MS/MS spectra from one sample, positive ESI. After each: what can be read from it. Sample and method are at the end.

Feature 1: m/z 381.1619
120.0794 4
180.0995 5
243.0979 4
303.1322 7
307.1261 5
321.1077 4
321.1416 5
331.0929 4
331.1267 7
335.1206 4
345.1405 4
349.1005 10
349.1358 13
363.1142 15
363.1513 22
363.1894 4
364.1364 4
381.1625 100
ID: C18H25N2O7+; most likely C18H24N2O7 as [M+H]+. No structure assigned. This scan alone may not settle the call. Estimated probability 0.81. tR 152 s.
Peaks: 120.0794 C8H10N+; 180.0995 C10H14NO2+; 243.0979 C15H15O3+ (loss of C3H10N2O4); 307.1261 C15H19N2O5+ (loss of C3H6O2); 321.1416 C16H21N2O5+ (loss of C2H4O2); 335.1206 C16H19N2O6+ (loss of C2H6O); 345.1405 C18H21N2O5+ (loss of 2 H2O); 349.1358 C17H21N2O6+ (loss of CH4O); 363.1513 C18H23N2O6+ (loss of H2O); 381.1625 C18H25N2O7+ precursor

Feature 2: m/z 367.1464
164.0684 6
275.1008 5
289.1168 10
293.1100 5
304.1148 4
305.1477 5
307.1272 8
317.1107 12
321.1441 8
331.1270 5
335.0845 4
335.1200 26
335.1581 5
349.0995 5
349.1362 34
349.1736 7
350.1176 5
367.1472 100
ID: Tentative composition C17H23N2O7+. This scan alone may not settle the call. tR 147 s.

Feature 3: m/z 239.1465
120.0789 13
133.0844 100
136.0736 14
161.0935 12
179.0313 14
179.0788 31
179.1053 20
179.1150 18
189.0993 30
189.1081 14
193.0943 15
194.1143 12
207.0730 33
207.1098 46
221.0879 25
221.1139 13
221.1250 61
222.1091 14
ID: Fragments with one fitting formula: 136.0736 C8H10NO+, 133.0844 C6H13O3+, 120.0789 C8H10N+. Commonly read as 133.0844 (polyethylene glycol unit), though other structures fit. tR 123 s.

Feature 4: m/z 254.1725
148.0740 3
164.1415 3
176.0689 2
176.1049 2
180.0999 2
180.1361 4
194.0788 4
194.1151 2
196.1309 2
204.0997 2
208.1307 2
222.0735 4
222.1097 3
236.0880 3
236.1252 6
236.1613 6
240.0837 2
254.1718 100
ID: Tentative composition C14H24NO3+. tR 126 s.

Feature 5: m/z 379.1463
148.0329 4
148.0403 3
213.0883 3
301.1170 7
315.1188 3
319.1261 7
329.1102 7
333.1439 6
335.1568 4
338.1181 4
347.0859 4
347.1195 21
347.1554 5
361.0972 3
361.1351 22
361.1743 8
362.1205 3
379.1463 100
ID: Tentative composition C18H23N2O7+. This spectrum alone may not be enough to confirm it. Estimated probability 0.63. tR 153 s.
Peaks: 213.0883 C14H13O2+ (loss of C4H10N2O5); 319.1261 C16H19N2O5+ (loss of C2H4O2); 329.1102 C17H17N2O5+ (loss of CH6O2); 335.1568 C17H23N2O5+ (loss of CO2); 347.1195 C17H19N2O6+ (loss of CH4O); 361.1351 C18H21N2O6+ (loss of H2O); 379.1463 C18H23N2O7+ precursor

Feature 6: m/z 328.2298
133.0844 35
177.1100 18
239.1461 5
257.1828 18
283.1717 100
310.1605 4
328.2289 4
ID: C14H34NO7+; most likely C14H30O7 as [M+NH4]+. No structure assigned. Estimated probability 0.78. tR 137 s.
Peaks: 133.0844 C6H13O3+ (loss of C8H21NO4); 177.1100 C8H17O4+ (loss of C6H17NO3); 239.1461 C10H23O6+ (loss of C4H11NO); 283.1717 C12H27O7+ (loss of C2H7N); 328.2289 C14H34NO7+ precursor
Ranked candidates for C14H30O7 [M+NH4]+: CCOCCOCCOCCOCCOCCOCCO 47%; none of these 53%

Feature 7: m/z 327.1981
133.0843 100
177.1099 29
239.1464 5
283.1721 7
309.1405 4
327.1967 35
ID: [M+H]+ of C14H30O8, probably heptaethylene glycol, OCCOCCOCCOCCOCCOCCOCCO. Likely class: Organooxygen compounds. Estimated probability 0.88. tR 155 s.
Peaks: 133.0843 C6H13O3+ (piece *CCOCCOCCO); 177.1099 C8H17O4+ (piece *CCOCCOCCOCCO); 239.1464 C10H23O6+ (piece *OCCOCCOCCOCCOCCO); 283.1721 C12H27O7+ (loss of C2H4O); 327.1967 C14H31O8+ precursor
Ranked candidates for C14H30O8 [M+H]+: heptaethylene glycol, OCCOCCOCCOCCOCCOCCOCCO 88%; none of these 12%

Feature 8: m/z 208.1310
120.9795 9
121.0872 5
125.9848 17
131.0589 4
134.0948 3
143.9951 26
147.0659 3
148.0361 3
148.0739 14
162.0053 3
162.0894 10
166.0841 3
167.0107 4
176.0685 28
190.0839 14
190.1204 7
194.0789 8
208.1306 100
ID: Tentative composition C12H18NO2+. This spectrum alone may not be enough to confirm it. tR 118 s.

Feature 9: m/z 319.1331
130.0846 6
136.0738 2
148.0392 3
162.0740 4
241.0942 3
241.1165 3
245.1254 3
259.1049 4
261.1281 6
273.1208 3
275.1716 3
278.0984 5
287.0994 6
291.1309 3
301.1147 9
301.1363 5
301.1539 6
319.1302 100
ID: Probably not a sample metabolite as such: calcium adduct ion, CaC12H27N2O3S+. Estimated probability 0.62. tR 145 s.

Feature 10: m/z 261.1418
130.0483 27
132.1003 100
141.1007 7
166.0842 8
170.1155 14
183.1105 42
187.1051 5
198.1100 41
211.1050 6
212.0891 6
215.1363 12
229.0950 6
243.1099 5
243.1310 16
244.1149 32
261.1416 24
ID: [M+H]+ of C11H20N2O5; a weak lead is gamma-Glutamylleucine, CC(C)CC(NC(=O)CCC(N)C(=O)O)C(=O)O or something close to it. Estimated probability 0.62. tR 130 s.
Peaks: 130.0483 C5H8NO3+ (loss of C6H13NO2); 132.1003 C6H14NO2+ (loss of C5H7NO3); 141.1007 C7H13N2O+ (loss of C4H8O4); 166.0842 C9H12NO2+ (loss of C2H9NO3); 170.1155 C9H16NO2+ (loss of C2H5NO3); 183.1105 C9H15N2O2+ (loss of C2H6O3); 187.1051 C8H15N2O3+ (loss of C3H6O2); 198.1100 C10H16NO3+ (loss of CH5NO2); 211.1050 C10H15N2O3+ (loss of CH6O2); 212.0891 C10H14NO4+ (loss of CH7NO); 215.1363 C10H19N2O3+ (loss of CH2O2); 243.1310 C11H19N2O4+ (loss of H2O); 244.1149 C11H18NO5+ (loss of NH3); 261.1416 C11H21N2O5+ precursor
Ranked candidates for C11H20N2O5 [M+H]+: gamma-Glutamylleucine, CC(C)CC(NC(=O)CCC(N)C(=O)O)C(=O)O 62%; gamma-Glu-Ile, CCC(C)C(NC(=O)CCC(N)C(=O)O)C(=O)O 9%; none of these 29%

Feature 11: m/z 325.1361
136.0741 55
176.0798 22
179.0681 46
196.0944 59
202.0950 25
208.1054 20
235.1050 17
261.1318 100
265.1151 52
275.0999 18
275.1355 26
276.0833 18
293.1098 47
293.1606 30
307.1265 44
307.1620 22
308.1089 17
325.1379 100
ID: C15H21N2O6+; most likely C15H20N2O6 as [M+H]+. No structure assigned. Likely class: Carboxylic acids and derivatives. Estimated probability 0.94. tR 161 s.
Peaks: 136.0741 C8H10NO+ (loss of C7H11NO5); 179.0681 C10H11O3+ (loss of C5H10N2O3); 196.0944 C10H14NO3+ (loss of C5H7NO3); 235.1050 C12H15N2O3+ (loss of C3H6O3); 265.1151 C13H17N2O4+ (loss of C2H4O2); 275.0999 C14H15N2O4+ (loss of CH6O2); 276.0833 C14H14NO5+ (loss of CH7NO); 293.1098 C14H17N2O5+ (loss of CH4O); 308.1089 C15H18NO6+ (loss of NH3); 325.1379 C15H21N2O6+ precursor

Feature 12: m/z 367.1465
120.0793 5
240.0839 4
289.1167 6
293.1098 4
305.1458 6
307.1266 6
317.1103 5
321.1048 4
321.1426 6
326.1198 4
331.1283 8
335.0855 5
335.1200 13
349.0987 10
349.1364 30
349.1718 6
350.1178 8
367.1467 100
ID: Tentative composition C17H23N2O7+. Estimated probability 0.72. tR 127 s.
Peaks: 120.0793 C8H10N+; 240.0839 C11H14NO5+ (loss of C6H9NO2); 293.1098 C14H17N2O5+ (loss of C3H6O2); 305.1458 C16H21N2O4+ (loss of CH2O3); 317.1103 C16H17N2O5+ (loss of CH6O2); 321.1048 C15H17N2O6+ (loss of C2H6O); 326.1198 C15H20NO7+ (loss of C2H3N); 335.1200 C16H19N2O6+ (loss of CH4O); 349.1364 C17H21N2O6+ (loss of H2O); 367.1467 C17H23N2O7+ precursor

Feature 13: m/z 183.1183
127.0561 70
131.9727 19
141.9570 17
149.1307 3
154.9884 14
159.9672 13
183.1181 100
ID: Tentative composition C11H19S+. Estimated probability 0.85. tR 119 s.
Peaks: 127.0561 C7H11S+ (loss of C4H8); 149.1307 C11H17+ (loss of H2S); 183.1181 C11H19S+ precursor

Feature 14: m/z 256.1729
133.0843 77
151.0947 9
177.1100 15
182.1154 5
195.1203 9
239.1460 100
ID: Tentatively pentaethylene glycol, OCCOCCOCCOCCOCCO (C10H22O6, [M+NH4]+). Estimated probability 0.69. tR 118 s.
Peaks: 133.0843 C6H13O3+ (loss of C4H13NO3); 151.0947 C6H15O4+ (loss of C4H11NO2); 177.1100 C8H17O4+ (loss of C2H9NO2); 195.1203 C8H19O5+ (loss of C2H7NO); 239.1460 C10H23O6+ (loss of NH3)
Ranked candidates for C10H22O6 [M+NH4]+: pentaethylene glycol, OCCOCCOCCOCCOCCO 69%; none of these 31%

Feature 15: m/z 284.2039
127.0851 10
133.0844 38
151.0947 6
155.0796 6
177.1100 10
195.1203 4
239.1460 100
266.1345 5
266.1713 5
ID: C12H30NO6+; most likely C12H26O6 as [M+NH4]+. No structure assigned. This scan alone may not settle the call. Estimated probability 0.86. tR 118 s.
Peaks: 133.0844 C6H13O3+ (loss of C6H17NO3); 151.0947 C6H15O4+ (loss of C6H15NO2); 195.1203 C8H19O5+ (loss of C4H11NO); 239.1460 C10H23O6+ (loss of C2H7N)
Ranked candidates for C12H26O6 [M+NH4]+: 3,6,9,12,15-Pentaoxaheptadecan-1-ol, CCOCCOCCOCCOCCOCCO 49%; none of these 51%

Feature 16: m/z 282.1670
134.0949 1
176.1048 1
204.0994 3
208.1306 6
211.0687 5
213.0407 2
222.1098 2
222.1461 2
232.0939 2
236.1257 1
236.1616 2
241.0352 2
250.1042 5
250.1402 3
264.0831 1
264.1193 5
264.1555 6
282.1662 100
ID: C15H24NO4+; most likely C15H23NO4 as [M+H]+. No structure assigned. Estimated probability 0.82. tR 143 s.
Peaks: 134.0949 C9H12N+ (loss of C6H12O4); 176.1048 C11H14NO+ (loss of C4H10O3); 204.0994 C12H14NO2+ (loss of C3H10O2); 208.1306 C12H18NO2+ (loss of C3H6O2); 222.1098 C12H16NO3+ (loss of C3H8O); 222.1461 C13H20NO2+ (loss of C2H4O2); 236.1257 C13H18NO3+ (loss of C2H6O); 236.1616 C14H22NO2+ (loss of CH2O2); 250.1402 C14H20NO3+ (loss of CH4O); 264.1555 C15H22NO3+ (loss of H2O); 282.1662 C15H24NO4+ precursor

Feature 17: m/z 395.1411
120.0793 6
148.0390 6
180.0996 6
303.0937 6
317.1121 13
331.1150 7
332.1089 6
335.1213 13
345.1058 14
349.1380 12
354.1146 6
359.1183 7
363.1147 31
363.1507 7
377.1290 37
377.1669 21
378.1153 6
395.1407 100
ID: Tentative composition C18H23N2O8+. This scan alone may not settle the call. Estimated probability 0.87. tR 151 s.
Peaks: 120.0793 C8H10N+; 180.0996 C10H14NO2+; 303.0937 C15H15N2O5+ (loss of C3H8O3); 332.1089 C17H18NO6+ (loss of CH5NO2); 354.1146 C16H20NO8+ (loss of C2H3N); 363.1147 C17H19N2O7+ (loss of CH4O); 377.1290 C18H21N2O7+ (loss of H2O); 395.1407 C18H23N2O8+ precursor

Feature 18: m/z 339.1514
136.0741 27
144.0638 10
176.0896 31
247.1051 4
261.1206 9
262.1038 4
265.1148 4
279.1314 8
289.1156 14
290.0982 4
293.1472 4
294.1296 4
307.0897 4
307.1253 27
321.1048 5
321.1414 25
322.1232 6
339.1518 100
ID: C16H23N2O6+; most likely C16H22N2O6 as [M+H]+. No structure assigned. This scan alone may not settle the call. Estimated probability 0.74. tR 159 s.
Peaks: 136.0741 C8H10NO+; 144.0638 C6H10NO3+ (loss of C10H13NO3); 176.0896 C7H14NO4+ (loss of C9H9NO2); 247.1051 C13H15N2O3+ (loss of C3H8O3); 261.1206 C14H17N2O3+ (loss of C2H6O3); 262.1038 C14H16NO4+ (loss of C2H7NO2); 265.1148 C13H17N2O4+ (loss of C3H6O2); 279.1314 C14H19N2O4+ (loss of C2H4O2); 289.1156 C15H17N2O4+ (loss of CH6O2); 290.0982 C15H16NO5+ (loss of CH7NO); 294.1296 C15H20NO5+ (loss of CH3NO); 307.1253 C15H19N2O5+ (loss of CH4O); 321.1414 C16H21N2O5+ (loss of H2O); 339.1518 C16H23N2O6+ precursor

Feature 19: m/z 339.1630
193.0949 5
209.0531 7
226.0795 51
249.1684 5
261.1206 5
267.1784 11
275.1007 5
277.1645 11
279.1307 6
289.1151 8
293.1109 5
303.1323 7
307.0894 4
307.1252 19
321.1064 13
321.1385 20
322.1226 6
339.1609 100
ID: Tentative composition C15H23N4O5+. This scan alone may not settle the call. tR 129 s.

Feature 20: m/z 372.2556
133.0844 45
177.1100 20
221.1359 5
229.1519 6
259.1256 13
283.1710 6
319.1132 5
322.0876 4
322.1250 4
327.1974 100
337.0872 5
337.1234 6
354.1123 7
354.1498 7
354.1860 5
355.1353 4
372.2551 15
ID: Precursor loses C2H7N to 327.1974. Fragments with one fitting formula: 133.0844 C6H13O3+. Commonly read as 133.0844 (polyethylene glycol unit), though other structures fit. tR 155 s.

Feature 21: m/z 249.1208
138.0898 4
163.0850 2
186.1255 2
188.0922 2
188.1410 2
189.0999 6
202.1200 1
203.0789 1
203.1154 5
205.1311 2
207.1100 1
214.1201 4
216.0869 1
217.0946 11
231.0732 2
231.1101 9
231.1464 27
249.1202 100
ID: The ion is C13H17N2O3+. Estimated probability 0.92. tR 119 s.
Peaks: 138.0898 C8H12NO+ (loss of C5H5NO2); 163.0850 C9H11N2O+ (loss of C4H6O2); 189.0999 C11H13N2O+ (loss of C2H4O2); 203.0789 C11H11N2O2+ (loss of C2H6O); 203.1154 C12H15N2O+ (loss of CH2O2); 205.1311 C12H17N2O+ (loss of CO2); 207.1100 C11H15N2O2+ (loss of C2H2O); 217.0946 C12H13N2O2+ (loss of CH4O); 231.1101 C13H15N2O2+ (loss of H2O); 249.1202 C13H17N2O3+ precursor

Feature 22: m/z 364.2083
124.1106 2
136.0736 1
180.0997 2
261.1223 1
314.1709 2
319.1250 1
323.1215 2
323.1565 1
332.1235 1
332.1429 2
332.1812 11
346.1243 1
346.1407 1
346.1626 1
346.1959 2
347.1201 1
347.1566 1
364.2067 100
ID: C20H30NO5+; most likely C20H29NO5 as [M+H]+. No structure assigned. Estimated probability 0.79. tR 153 s.
Peaks: 124.1106 C8H14N+; 136.0736 C8H10NO+; 180.0997 C10H14NO2+ (loss of C10H16O3); 314.1709 C19H24NO3+ (loss of CH6O2); 332.1812 C19H26NO4+ (loss of CH4O); 364.2067 C20H30NO5+ precursor

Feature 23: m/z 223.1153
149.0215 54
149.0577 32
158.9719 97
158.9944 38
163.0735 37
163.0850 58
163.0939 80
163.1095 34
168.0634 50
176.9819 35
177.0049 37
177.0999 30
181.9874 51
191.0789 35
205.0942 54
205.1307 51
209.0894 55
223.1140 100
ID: Precursor loses C2H4O2 to 163.0939. tR 141 s.

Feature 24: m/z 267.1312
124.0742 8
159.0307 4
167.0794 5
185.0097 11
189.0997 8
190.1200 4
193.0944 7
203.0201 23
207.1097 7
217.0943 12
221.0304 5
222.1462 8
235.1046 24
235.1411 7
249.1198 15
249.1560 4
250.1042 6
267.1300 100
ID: C13H19N2O4+; most likely C13H18N2O4 as [M+H]+. No structure assigned. Estimated probability 0.86. tR 128 s.
Peaks: 124.0742 C7H10NO+ (loss of C6H9NO3); 167.0794 C8H11N2O2+ (loss of C5H8O2); 189.0997 C11H13N2O+ (loss of C2H6O3); 190.1200 C12H16NO+ (loss of CH3NO3); 193.0944 C10H13N2O2+ (loss of C3H6O2); 207.1097 C11H15N2O2+ (loss of C2H4O2); 217.0943 C12H13N2O2+ (loss of CH6O2); 235.1046 C12H15N2O3+ (loss of CH4O); 249.1198 C13H17N2O3+ (loss of H2O); 250.1042 C13H16NO4+ (loss of NH3); 267.1300 C13H19N2O4+ precursor

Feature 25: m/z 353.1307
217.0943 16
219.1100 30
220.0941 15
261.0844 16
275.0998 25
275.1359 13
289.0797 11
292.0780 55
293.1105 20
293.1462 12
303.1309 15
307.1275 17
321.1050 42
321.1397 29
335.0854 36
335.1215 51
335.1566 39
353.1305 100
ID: Tentative composition C16H21N2O7+. Estimated probability 0.88. tR 148 s.
Peaks: 217.0943 C12H13N2O2+ (loss of C4H8O5); 219.1100 C12H15N2O2+ (loss of C4H6O5); 220.0941 C12H14NO3+ (loss of C4H7NO4); 261.0844 C13H13N2O4+ (loss of C3H8O3); 275.0998 C14H15N2O4+ (loss of C2H6O3); 275.1359 C15H19N2O3+ (loss of CH2O4); 292.0780 C14H14NO6+ (loss of C2H7NO); 293.1105 C14H17N2O5+ (loss of C2H4O2); 321.1050 C15H17N2O6+ (loss of CH4O); 353.1305 C16H21N2O7+ precursor

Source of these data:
Listed for the study as a whole: Synechococcus, environmental samples
Mass spectrometer: Orbitrap Fusion
Preparation in this study: Solid-phase extraction (PPL) of marine DOM; LC-MS/MS in positive mode on an Orbitrap Fusion.
Sample metadata: method: positive mode MS2, Orbitrap Fusion; material: algal extract diluted in marine DOM
Data set: DOM Interlab-LCMS 2021 - lab20
